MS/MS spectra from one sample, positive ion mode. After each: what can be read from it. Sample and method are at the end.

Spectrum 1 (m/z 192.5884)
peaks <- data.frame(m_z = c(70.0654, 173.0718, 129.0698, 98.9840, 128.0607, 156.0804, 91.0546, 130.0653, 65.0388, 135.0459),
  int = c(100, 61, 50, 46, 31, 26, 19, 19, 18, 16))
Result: No confident formula. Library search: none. Observed at 6.8 min.

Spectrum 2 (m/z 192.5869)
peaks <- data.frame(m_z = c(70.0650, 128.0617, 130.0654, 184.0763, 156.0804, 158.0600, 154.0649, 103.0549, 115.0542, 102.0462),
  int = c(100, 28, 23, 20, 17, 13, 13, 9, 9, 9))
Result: No confident formula. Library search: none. Observed at 6.8 min.

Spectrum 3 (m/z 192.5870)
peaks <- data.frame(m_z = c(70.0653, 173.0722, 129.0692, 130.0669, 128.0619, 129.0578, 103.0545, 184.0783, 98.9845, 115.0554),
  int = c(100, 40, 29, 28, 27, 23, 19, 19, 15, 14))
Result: No confident formula. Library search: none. Observed at 6.7 min.

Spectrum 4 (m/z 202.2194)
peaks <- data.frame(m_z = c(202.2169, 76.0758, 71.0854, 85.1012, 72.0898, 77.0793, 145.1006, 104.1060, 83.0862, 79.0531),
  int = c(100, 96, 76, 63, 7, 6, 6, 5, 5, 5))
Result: No confident formula. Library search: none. Observed at 6.7 min.

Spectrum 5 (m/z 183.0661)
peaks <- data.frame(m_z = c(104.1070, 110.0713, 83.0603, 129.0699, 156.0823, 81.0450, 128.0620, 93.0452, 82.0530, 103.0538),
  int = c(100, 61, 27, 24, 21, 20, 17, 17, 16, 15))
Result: Fragments with one fitting formula: 129.0699 C10H9+, 104.1070 C5H14NO+, 103.0538 C8H7+, 93.0452 C5H5N2+, 81.0450 C4H5N2+. Commonly read as 104.1070 (choline), though other structures fit. No confident formula. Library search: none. Observed at 6.7 min.

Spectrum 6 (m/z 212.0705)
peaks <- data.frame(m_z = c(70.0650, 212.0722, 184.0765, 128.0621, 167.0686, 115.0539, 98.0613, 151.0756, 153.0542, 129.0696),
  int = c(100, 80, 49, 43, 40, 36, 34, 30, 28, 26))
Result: Losses from the precursor: CO to 184.0765. Formula candidates: C13H10NO2+ (score 0.84, explains 45%). Top candidate: [M+H]+ of C13H9NO2. Assuming C13H10NO2+: main product ions: 184.0765 C12H10NO+, 129.0696 C10H9+, 115.0539 C9H7+. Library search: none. Observed at 6.7 min.

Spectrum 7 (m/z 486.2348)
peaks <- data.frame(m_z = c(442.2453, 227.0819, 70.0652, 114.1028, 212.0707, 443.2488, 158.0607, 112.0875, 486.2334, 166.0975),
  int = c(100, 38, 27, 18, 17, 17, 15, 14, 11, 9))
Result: Losses from the precursor: CO2 to 442.2453. Fragments with one fitting formula: 166.0975 C8H12N3O+, 114.1028 C5H12N3+, 70.0652 C4H8N+. Commonly read as 70.0652 (proline immonium), though other structures fit. No confident formula. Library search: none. Observed at 6.8 min.

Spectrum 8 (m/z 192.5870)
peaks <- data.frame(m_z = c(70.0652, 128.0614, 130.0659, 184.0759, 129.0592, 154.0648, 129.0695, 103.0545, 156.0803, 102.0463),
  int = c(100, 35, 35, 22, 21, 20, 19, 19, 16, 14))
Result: No confident formula. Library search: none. Observed at 6.7 min.

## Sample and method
Species: Talaromyces amestolkiae
Instrument: impact II
Preparation in this study: Fungal extracts analyzed on a Bruker Impact II QTOF mass spectrometer.
Material: fungal extract
Study: Set of Amazonian fungal strains part 3
